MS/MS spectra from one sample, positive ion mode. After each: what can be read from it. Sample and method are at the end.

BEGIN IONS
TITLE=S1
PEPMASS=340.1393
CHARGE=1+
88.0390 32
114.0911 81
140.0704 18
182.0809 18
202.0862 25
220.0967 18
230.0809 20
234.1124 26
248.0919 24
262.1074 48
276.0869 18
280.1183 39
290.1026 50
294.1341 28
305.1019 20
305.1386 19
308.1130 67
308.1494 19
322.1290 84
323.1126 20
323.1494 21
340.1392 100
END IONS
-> Likely formula C16H21NO7 ([M+H]+, ion C16H22NO7+). Confidence 0.89. Retention 4.6 min.
Annotated peaks: 340.1392 C16H22NO7+ precursor; 323.1126 C16H19O7+ (loss of NH3); 308.1130 C15H18NO6+ (loss of CH4O); 305.1019 C16H17O6+ (loss of H2O + NH3); 290.1026 C15H16NO5+ (loss of CH6O2); 280.1183 C14H18NO5+ (loss of C2H4O2); 276.0869 C14H14NO5+ (loss of C2H8O2); 262.1074 C14H16NO4+ (loss of C2H6O3); 248.0919 C13H14NO4+ (loss of C3H8O3); 234.1124 C13H16NO3+ (loss of C3H6O4); 230.0809 C13H12NO3+ (loss of C3H10O4); 220.0967 C12H14NO3+ (loss of C4H8O4); 202.0862 C12H12NO2+ (loss of C4H10O5); 182.0809 C9H12NO3+ (loss of C7H10O4); 140.0704 C7H10NO2+; 114.0911 C6H12NO+; 88.0390 C3H6NO2+

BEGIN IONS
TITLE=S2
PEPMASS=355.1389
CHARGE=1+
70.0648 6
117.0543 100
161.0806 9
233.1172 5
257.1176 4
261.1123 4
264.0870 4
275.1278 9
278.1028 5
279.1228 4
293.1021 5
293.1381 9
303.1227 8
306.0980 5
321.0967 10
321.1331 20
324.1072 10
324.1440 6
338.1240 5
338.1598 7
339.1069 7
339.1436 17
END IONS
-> Likely formula C17H22O8 ([M+H]+, ion C17H23O8+). Confidence 0.81. Retention 4.6 min.
Annotated peaks: 339.1069 C16H19O8+ (loss of CH4); 321.0967 C16H17O7+ (loss of CH6O); 293.1381 C16H21O5+ (loss of CH2O3); 293.1021 C15H17O6+ (loss of C2H6O2); 279.1228 C15H19O5+ (loss of C2H4O3); 275.1278 C16H19O4+ (loss of CH4O4); 261.1123 C15H17O4+ (loss of C2H6O4); 257.1176 C16H17O3+ (loss of CH6O5); 233.1172 C14H17O3+ (loss of C3H6O5); 161.0806 C7H13O4+ (loss of C10H10O4); 117.0543 C5H9O3+

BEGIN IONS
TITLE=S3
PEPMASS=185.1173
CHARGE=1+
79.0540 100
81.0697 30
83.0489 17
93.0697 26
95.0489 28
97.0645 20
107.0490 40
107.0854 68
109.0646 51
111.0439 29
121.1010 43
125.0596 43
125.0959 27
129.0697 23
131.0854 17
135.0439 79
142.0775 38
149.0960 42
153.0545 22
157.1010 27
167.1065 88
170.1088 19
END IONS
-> Likely formula C10H16O3 ([M+H]+, ion C10H17O3+). Confidence 0.87. Retention 4.7 min.
Annotated peaks: 167.1065 C10H15O2+ (loss of H2O); 149.0960 C10H13O+ (loss of 2 H2O); 131.0854 C10H11+ (loss of 3 H2O); 125.0959 C8H13O+ (loss of C2H4O2); 125.0596 C7H9O2+ (loss of C3H8O); 121.1010 C9H13+ (loss of CH2O2 + H2O); 111.0439 C6H7O2+ (loss of C4H10O); 109.0646 C7H9O+ (loss of C3H8O2); 107.0854 C8H11+ (loss of C2H6O3); 107.0490 C7H7O+ (loss of C3H10O2); 97.0645 C6H9O+ (loss of C4H8O2); 95.0489 C6H7O+ (loss of C4H10O2); 93.0697 C7H9+ (loss of C3H8O3); 83.0489 C5H7O+ (loss of C5H10O2); 81.0697 C6H9+ (loss of C4H8O3); 79.0540 C6H7+ (loss of C4H10O3)

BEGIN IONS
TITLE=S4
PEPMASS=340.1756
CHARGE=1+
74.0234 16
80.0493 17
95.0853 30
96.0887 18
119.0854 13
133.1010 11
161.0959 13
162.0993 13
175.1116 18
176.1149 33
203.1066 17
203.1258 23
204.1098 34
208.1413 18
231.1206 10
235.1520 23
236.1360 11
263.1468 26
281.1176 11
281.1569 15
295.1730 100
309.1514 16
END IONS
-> Composition C17H26NO6+; not identified further. This scan alone may not settle the call. Some main peaks are unassigned, so the spectrum may be mixed. Retention 4.8 min.

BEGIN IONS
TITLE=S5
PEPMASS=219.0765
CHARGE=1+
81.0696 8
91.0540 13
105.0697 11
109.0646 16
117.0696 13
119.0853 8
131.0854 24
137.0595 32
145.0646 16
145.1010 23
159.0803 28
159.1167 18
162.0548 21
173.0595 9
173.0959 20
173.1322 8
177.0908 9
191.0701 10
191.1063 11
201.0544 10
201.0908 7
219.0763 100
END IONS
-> Ion formula probably C11H11N2O3+. Confidence 0.67. Retention 4.8 min.
Annotated peaks: 219.0763 C11H11N2O3+ precursor; 162.0548 C9H8NO2+ (loss of C2H3NO); 145.0646 C10H9O+ (loss of CH2N2O2); 137.0595 C8H9O2+ (loss of C3H2N2O); 131.0854 C10H11+ (loss of CN2O3); 119.0853 C9H11+ (loss of C2N2O3); 117.0696 C9H9+ (loss of C2H2N2O3); 109.0646 C7H9O+ (loss of C4H2N2O2); 105.0697 C8H9+ (loss of C3H2N2O3); 91.0540 C7H7+ (loss of C4H4N2O3)

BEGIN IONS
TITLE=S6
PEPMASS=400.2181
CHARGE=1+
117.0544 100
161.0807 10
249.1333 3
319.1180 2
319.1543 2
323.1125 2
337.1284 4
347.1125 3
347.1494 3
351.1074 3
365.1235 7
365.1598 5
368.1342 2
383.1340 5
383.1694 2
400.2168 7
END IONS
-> Tentatively COC(=O)COCCOCCOCCOCCOCCOCC(=O)OC or a related isomer (C16H30O10, [M+NH4]+). Likely class: Carboxylic acids and derivatives. This scan alone may not settle the call. Confidence 0.50. Retention 4.8 min.
Annotated peaks: 400.2168 C16H34NO10+ precursor; 161.0807 C7H13O4+; 117.0544 C5H9O3+
Ranked candidates for C16H30O10 [M+NH4]+: COC(=O)COCCOCCOCCOCCOCCOCC(=O)OC, p=0.06; O=C(O)CCOCCOCCOCCOCCOCCOCCC(=O)O, p=0.06; none of these, p=0.88

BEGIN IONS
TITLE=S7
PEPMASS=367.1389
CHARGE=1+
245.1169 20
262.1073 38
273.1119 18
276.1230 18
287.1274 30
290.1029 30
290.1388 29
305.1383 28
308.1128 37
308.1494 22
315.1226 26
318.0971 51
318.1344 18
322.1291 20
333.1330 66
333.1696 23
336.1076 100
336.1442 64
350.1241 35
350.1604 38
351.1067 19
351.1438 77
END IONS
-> Ion formula probably C18H23O8+. Some main peaks are unassigned, so the spectrum may be mixed. Retention 4.8 min.

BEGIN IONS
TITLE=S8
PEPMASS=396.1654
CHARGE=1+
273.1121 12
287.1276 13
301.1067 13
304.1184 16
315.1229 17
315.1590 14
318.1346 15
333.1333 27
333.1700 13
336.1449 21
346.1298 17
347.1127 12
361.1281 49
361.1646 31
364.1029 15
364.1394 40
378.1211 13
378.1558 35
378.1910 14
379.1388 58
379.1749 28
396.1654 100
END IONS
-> Composition C19H26NO8+; not identified further. This scan alone may not settle the call. Confidence 0.97. Retention 4.9 min.
Annotated peaks: 396.1654 C19H26NO8+ precursor; 379.1388 C19H23O8+ (loss of NH3); 364.1394 C18H22NO7+ (loss of CH4O); 361.1281 C19H21O7+ (loss of H2O + NH3); 347.1127 C18H19O7+ (loss of CH7NO); 333.1333 C18H21O6+ (loss of CH5NO2); 315.1229 C18H19O5+ (loss of CH7NO3); 304.1184 C16H18NO5+ (loss of C3H8O3); 301.1067 C17H17O5+ (loss of C2H9NO3); 287.1276 C17H19O4+ (loss of C2H7NO4); 273.1121 C16H17O4+ (loss of C3H9NO4)

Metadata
Mass spectrometer: Orbitrap Fusion Lumos
Method: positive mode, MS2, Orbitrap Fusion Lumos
Material: marine dissolved organic matter
Project: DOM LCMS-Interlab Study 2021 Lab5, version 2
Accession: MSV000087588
